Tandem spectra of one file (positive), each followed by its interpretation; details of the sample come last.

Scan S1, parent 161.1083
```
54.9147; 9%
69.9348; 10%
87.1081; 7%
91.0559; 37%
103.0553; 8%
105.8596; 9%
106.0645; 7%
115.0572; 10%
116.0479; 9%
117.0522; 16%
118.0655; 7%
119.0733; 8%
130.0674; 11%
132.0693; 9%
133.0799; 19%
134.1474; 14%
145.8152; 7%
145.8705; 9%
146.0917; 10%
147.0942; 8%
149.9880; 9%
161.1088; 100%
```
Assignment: Ion formula C10H13N2+; adduct and structure open. This scan alone may not settle the call. Observed at 1.4 min.

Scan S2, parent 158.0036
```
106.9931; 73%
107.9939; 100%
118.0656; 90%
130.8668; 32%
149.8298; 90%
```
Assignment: Best ion formula, uncertain: C2H9NO3PS+. Some main peaks are unassigned, so the spectrum may be mixed. Observed at 1.4 min.

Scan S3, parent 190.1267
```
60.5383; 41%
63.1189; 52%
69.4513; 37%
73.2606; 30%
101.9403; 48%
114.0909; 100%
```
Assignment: Best ion formula, uncertain: C9H20NOS+. This scan alone may not settle the call. Some main peaks are unassigned, so the spectrum may be mixed. Observed at 2.3 min.

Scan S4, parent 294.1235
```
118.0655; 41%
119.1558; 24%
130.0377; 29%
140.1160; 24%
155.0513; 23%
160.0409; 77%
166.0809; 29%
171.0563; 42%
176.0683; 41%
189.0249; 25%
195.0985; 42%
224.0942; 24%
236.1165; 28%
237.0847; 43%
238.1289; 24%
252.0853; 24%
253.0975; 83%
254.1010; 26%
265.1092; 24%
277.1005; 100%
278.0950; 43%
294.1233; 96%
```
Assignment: Ion formula C17H16N3O2+; adduct and structure open. Observed at 2.9 min.

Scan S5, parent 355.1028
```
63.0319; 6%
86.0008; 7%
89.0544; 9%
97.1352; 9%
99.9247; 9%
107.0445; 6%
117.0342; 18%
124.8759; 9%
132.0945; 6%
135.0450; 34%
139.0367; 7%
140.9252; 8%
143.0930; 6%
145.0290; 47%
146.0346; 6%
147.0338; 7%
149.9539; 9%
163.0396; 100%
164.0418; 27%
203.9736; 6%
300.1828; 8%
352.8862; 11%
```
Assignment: Likely formula C16H18O9 ([M+H]+, ion C16H19O9+). Confidence 0.78. Observed at 3.0 min.
Peak assignments: 117.0342: C8H5O+; 135.0450: C8H7O2+; 139.0367: C7H7O3+; 145.0290: C9H5O2+; 163.0396: C9H7O3+ loss of C7H12O6
Ranked candidates for C16H18O9 [M+H]+: O=COC1(O)CC(O)C(O)C(OC(=O)C=Cc2ccc(O)c(O)c2)C1 (5%); Chlorogenic Acid, O=C(C=Cc1ccc(O)c(O)c1)OC1CC(O)(C(=O)O)CC(O)C1O (4%); O=COC1(O)CC(O)C(OC(=O)C=Cc2ccc(O)c(O)c2)C(O)C1 (3%); not listed (88%)

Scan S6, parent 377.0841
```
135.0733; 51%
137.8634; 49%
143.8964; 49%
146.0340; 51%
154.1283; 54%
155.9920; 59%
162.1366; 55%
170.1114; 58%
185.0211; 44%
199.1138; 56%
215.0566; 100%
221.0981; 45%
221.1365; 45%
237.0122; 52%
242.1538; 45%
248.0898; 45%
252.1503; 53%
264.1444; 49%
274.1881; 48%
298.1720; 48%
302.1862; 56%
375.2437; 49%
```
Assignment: Ion formula C16H18NaO9+; adduct and structure open. This ion alone may not settle the call. Some main peaks are unassigned, so the spectrum may be mixed. Observed at 3.0 min.

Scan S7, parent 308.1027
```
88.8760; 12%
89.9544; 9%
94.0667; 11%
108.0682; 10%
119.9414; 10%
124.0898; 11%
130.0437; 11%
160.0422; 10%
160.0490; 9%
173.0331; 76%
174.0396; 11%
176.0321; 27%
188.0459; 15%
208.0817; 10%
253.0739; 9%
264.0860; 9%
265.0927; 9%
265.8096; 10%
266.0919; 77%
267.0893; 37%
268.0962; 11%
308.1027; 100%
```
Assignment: Likely formula C17H13N3O3 ([M+H]+, ion C17H14N3O3+). Likely class: Diazanaphthalenes. This scan alone may not settle the call. Confidence 0.85. Observed at 3.5 min.
Peak assignments: 94.0667: C6H8N+; 160.0490: C8H6N3O+ loss of C9H8O2; 173.0331: C9H5N2O2+ loss of C8H9NO; 176.0321: C9H6NO3+ loss of C8H8N2; 188.0459: C9H6N3O2+ loss of C8H8O; 266.0919: C15H12N3O2+ loss of C2H2O; 308.1027: C17H14N3O3+ precursor

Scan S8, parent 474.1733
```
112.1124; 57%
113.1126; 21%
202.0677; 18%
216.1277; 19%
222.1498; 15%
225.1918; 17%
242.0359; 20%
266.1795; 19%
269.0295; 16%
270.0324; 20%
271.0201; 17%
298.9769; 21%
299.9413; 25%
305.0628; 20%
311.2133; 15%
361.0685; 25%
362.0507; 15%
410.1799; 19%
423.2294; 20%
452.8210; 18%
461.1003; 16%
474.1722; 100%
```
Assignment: [M+H]+ of C28H27NO4S; best candidate, uncertain: raloxifene, O=C(c1ccc(OCCN2CCCCC2)cc1)c1c(-c2ccc(O)cc2)sc2cc(O)ccc12. This scan alone may not settle the call. Confidence 0.54. Observed at 3.5 min.
Peak assignments: 112.1124: C7H14N+; 202.0677: C12H12NS+; 305.0628: C19H13O2S+ loss of C9H15NO2; 361.0685: C25H13OS+ loss of C3H15NO3; 362.0507: C20H12NO4S+ loss of C8H16; 474.1722: C28H28NO4S+ precursor
Ranked candidates for C28H27NO4S [M+H]+: raloxifene, O=C(c1ccc(OCCN2CCCCC2)cc1)c1c(-c2ccc(O)cc2)sc2cc(O)ccc12 (54%); O=C(c1ccc(OCCN2CCCCC2)cc1)c1c(-c2ccc(O)cc2)sc2cccc(O)c12 (3%); not listed (43%)

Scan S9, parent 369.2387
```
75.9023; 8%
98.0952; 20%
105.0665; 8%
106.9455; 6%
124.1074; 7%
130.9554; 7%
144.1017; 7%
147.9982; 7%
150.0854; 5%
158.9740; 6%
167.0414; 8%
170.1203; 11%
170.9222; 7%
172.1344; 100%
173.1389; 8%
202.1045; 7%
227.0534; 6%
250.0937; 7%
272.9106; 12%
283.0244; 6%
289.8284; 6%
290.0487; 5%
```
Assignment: Tentatively Perindopril, CCCC(NC(C)C(=O)N1C(C(=O)O)CC2CCCCC21)C(=O)OCC or a related isomer (C19H32N2O5, [M+H]+). Confidence 0.58. Observed at 3.7 min.
Peak assignments: 98.0952: C6H12N+; 105.0665: C3H9N2O2+; 144.1017: C7H14NO2+; 172.1344: C9H18NO2+ loss of C10H15NO3; 202.1045: C9H16NO4+ loss of C10H17NO
Ranked candidates for C19H32N2O5 [M+H]+: Perindopril, CCCC(NC(C)C(=O)N1C(C(=O)O)CC2CCCCC21)C(=O)OCC (58%); not listed (42%)

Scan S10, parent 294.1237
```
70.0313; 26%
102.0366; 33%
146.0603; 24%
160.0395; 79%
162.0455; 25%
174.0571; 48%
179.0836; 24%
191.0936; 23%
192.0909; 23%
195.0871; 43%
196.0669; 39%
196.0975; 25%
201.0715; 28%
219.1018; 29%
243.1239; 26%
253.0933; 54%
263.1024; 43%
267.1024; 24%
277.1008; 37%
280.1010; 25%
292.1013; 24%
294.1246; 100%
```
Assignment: Ion formula C17H16N3O2+; adduct and structure open. Observed at 3.9 min.

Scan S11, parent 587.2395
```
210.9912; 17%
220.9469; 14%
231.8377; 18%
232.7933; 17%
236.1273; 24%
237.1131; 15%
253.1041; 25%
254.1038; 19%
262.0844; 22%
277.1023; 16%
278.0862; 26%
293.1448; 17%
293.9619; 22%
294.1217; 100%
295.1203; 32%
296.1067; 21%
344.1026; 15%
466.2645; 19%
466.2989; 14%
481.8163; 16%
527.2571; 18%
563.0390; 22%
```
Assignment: Likely CC1=NN=C(c2ccc(N)cc2)c2cc3c(cc2C1)OCO3 or a close isomer (C17H15N3O2, [2M+H]+). This ion alone may not settle the call. Confidence 0.75. Observed at 3.9 min.
Peak assignments: 236.1273: C13H18NO3+; 253.1041: C9H13N6O3+; 254.1038: C13H12N5O+; 278.0862: C11H12N5O4+; 296.1067: C21H14NO+

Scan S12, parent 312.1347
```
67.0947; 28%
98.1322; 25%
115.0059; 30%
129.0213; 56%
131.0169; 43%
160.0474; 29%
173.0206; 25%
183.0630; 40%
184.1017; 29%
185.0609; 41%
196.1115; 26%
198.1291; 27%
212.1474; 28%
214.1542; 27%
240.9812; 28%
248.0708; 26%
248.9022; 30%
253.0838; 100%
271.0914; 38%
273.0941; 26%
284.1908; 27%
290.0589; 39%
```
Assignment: [M+H]+ of C12H18ClN7O: 5-(N,N-Hexamethylene)amiloride, N=C(N)NC(=O)c1nc(Cl)c(N2CCCCCC2)nc1N. Observed at 4.1 min.

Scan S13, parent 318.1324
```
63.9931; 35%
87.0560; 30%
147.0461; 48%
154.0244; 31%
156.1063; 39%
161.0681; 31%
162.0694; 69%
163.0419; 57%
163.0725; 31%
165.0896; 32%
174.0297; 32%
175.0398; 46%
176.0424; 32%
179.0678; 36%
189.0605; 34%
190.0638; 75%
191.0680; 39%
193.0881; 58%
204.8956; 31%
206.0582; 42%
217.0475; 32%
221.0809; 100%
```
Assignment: [M+H]+ of C17H19NO5; best candidate, uncertain: Piperlongumine, COc1cc(C=CC(=O)N2CCC=CC2=O)cc(OC)c1OC. Confidence 0.58. Observed at 4.1 min.
Peak assignments: 165.0896: C10H13O2+ loss of C7H7NO3; 175.0398: C10H7O3+ loss of C7H13NO2; 179.0678: C10H11O3+ loss of C7H9NO2; 190.0638: C14H8N+ loss of C3H12O5; 191.0680: C11H11O3+ loss of C6H9NO2; 206.0582: C14H8NO+ loss of C3H12O4; 217.0475: C12H9O4+ loss of C5H11NO; 221.0809: C12H13O4+ loss of C5H7NO
Ranked candidates for C17H19NO5 [M+H]+: Piperlongumine, COc1cc(C=CC(=O)N2CCC=CC2=O)cc(OC)c1OC (58%); COc1cc(OC)c(OC)cc1C=CC(=O)N1CCC=CC1=O (11%); not listed (31%)

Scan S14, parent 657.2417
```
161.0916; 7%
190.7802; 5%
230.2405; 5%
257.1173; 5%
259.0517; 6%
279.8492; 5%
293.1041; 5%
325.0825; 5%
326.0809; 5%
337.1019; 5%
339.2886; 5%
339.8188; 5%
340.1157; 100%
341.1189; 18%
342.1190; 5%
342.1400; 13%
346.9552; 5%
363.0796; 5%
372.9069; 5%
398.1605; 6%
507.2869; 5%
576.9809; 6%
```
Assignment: [2M+Na]+ of C17H19NO5, probably Piperlongumine, COc1cc(C=CC(=O)N2CCC=CC2=O)cc(OC)c1OC. This ion alone may not settle the call. Confidence 0.82. Observed at 4.1 min.
Peak assignments: 257.1173: C16H17O3+; 342.1400: C12H24NO10+

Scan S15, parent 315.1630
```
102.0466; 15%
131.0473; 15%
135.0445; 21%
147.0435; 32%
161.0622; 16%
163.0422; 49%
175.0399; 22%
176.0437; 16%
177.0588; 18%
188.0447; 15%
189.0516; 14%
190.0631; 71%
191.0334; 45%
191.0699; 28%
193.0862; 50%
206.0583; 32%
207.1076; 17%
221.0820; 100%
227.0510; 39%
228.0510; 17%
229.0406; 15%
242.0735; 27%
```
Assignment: Ion formula C19H24ClN2+; adduct and structure open. This scan alone may not settle the call. Some main peaks are unassigned, so the spectrum may be mixed. Observed at 4.2 min.

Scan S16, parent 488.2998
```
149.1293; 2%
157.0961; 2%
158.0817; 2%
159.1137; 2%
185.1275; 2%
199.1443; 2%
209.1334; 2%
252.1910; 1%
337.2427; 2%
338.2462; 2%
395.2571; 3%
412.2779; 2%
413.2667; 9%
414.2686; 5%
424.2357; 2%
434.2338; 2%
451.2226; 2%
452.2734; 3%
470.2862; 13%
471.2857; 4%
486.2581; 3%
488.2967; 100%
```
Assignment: Tentatively glycocholic acid, CC(CCC(=O)NCC(=O)O)C1CCC2C3C(O)CC4CC(O)CCC4(C)C3CC(O)C12C or a related isomer (C26H43NO6, [M+Na]+). Confidence 0.60. Observed at 4.4 min.
Peak assignments: 158.0817: C7H12NO3+; 209.1334: C16H17+; 252.1910: C13H27NNaO2+; 470.2862: C26H41NNaO5+ loss of H2O; 488.2967: C26H43NNaO6+ precursor

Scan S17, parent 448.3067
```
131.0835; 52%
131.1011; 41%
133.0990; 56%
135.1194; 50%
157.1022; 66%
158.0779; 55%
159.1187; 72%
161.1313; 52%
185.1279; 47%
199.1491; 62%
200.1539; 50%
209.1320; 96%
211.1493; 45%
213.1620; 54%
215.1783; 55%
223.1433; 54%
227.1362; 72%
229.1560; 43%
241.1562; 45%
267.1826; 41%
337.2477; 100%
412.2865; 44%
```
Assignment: Tentatively glycocholic acid, CC(CCC(=O)NCC(=O)O)C1CCC2C3C(O)CC4CC(O)CCC4(C)C3CC(O)C12C or a related isomer (C26H43NO6, [M+H-H2O]+). Likely class: Steroids and steroid derivatives. Confidence 0.65. Observed at 4.4 min.
Peak assignments: 131.0835: C10H11+; 133.0990: C10H13+; 157.1022: C12H13+; 161.1313: C12H17+; 199.1491: C15H19+; 209.1320: C16H17+; 211.1493: C16H19+; 213.1620: C16H21+; 215.1783: C16H23+; 229.1560: C16H21O+; 241.1562: C17H21O+; 337.2477: C24H33O+ loss of C2H9NO4; 412.2865: C26H38NO3+ loss of 2 H2O

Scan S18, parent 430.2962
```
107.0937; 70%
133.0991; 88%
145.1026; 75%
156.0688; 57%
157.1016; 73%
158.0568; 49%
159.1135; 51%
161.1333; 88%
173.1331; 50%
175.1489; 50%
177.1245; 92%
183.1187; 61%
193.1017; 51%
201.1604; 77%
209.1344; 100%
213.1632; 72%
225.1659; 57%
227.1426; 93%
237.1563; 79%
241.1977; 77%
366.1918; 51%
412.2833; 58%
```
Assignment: Best ion formula, uncertain: C26H40NO4+. Observed at 4.4 min.

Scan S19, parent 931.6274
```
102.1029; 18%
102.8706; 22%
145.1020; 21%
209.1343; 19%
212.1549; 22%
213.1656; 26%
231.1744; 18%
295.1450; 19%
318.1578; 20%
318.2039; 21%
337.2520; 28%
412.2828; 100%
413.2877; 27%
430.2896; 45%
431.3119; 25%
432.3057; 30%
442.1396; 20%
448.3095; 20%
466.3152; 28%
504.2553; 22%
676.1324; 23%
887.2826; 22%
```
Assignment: Best ion formula, uncertain: C52H87N2O12+. Confidence 0.83. Observed at 4.4 min.
Peak assignments: 145.1020: C11H13+; 209.1343: C16H17+; 213.1656: C16H21+; 231.1744: C16H23O+; 318.2039: C19H28NO3+; 337.2520: C24H33O+; 412.2828: C26H38NO3+; 466.3152: C26H44NO6+

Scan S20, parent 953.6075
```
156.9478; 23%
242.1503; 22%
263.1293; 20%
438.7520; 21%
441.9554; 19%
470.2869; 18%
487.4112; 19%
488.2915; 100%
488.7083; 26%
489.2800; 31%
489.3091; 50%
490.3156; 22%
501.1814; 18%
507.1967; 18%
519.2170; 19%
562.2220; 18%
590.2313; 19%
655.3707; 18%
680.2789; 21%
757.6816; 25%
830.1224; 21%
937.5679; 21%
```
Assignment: Best ion formula, uncertain: C52H86N2NaO12+. This ion alone may not settle the call. Confidence 0.81. Observed at 4.4 min.
Peak assignments: 937.5679: C51H82N2NaO12+ loss of CH4

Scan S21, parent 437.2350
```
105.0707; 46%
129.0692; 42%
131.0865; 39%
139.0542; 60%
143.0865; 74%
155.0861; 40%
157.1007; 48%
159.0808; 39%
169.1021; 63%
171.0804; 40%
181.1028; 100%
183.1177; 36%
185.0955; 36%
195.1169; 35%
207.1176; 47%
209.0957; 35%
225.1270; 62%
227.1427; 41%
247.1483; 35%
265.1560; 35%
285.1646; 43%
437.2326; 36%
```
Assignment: [M+H]+ of C24H33FO6; best candidate, uncertain: flurandrenolide, CC1(C)OC2CC3C4CC(F)C5=CC(=O)CCC5(C)C4C(O)CC3(C)C2(C(=O)CO)O1. Likely class: Steroids and steroid derivatives. Confidence 0.68. Observed at 4.4 min.
Peak assignments: 181.1028: C11H14FO+; 247.1483: C16H20FO+ loss of C8H14O5; 265.1560: C16H22FO2+ loss of C8H12O4; 437.2326: C24H34FO6+ precursor
Ranked candidates for C24H33FO6 [M+H]+: flurandrenolide, CC1(C)OC2CC3C4CC(F)C5=CC(=O)CCC5(C)C4C(O)CC3(C)C2(C(=O)CO)O1 (68%); CC1(C)OC2CC3C4CC=C5CC(=O)CCC5(C)C4(F)C(O)CC3(C)C2(C(=O)CO)O1 (16%); not listed (16%)

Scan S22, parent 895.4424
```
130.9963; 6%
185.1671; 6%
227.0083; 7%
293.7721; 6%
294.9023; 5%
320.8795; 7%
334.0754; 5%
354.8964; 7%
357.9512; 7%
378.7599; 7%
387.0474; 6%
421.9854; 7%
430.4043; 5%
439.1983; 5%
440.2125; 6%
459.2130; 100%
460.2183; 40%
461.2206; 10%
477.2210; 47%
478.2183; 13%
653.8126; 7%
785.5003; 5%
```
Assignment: [2M+Na]+ of C24H33FO6; best candidate, uncertain: flurandrenolide, CC1(C)OC2CC3C4CC(F)C5=CC(=O)CCC5(C)C4C(O)CC3(C)C2(C(=O)CO)O1. Likely class: Steroids and steroid derivatives. This ion alone may not settle the call. Confidence 0.63. Observed at 4.4 min.

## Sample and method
Mass spectrometer: maXis
Study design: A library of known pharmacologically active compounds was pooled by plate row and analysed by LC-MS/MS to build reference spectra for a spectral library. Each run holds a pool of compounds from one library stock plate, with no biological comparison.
Extract: methanol
Run type: standard
Dose: 10 µM
Data set: NIH Pharmacologically Active Library
